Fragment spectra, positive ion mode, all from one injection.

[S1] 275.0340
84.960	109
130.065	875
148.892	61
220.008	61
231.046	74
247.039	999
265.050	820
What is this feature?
Neutral losses: CO to 247.039. No formula scored well. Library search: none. Retention 8.0 min.

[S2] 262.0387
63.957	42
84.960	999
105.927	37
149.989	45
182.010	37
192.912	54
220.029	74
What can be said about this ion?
Reads as inorganic or metal-containing ion. Estimated probability 0.65. Retention 8.3 min.

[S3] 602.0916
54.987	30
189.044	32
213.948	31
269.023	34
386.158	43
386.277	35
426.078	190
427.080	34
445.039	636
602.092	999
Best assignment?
Tentatively Relcovaptan, COc1ccc(S(=O)(=O)N2c3ccc(Cl)cc3C(O)(c3ccccc3Cl)C2C(=O)N2CCCC2C(N)=O)cc1OC or a related isomer (C28H27Cl2N3O7S, [M+H-H2O]+). Estimated probability 0.56. Retention 8.0 min.
Peak assignments: 189.044 C7H10ClN2O2+; 386.158 C25H24NOS+; 602.092 precursor
Candidates for C28H27Cl2N3O7S [M+H-H2O]+, with the chance of each: Relcovaptan, COc1ccc(S(=O)(=O)N2c3ccc(Cl)cc3C(O)(c3ccccc3Cl)C2C(=O)N2CCCC2C(N)=O)cc1OC: 56%; none of these: 44%

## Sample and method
Mass spectrometer: Thermo Fusion
Material: metabolite standards
Run type: standard
Data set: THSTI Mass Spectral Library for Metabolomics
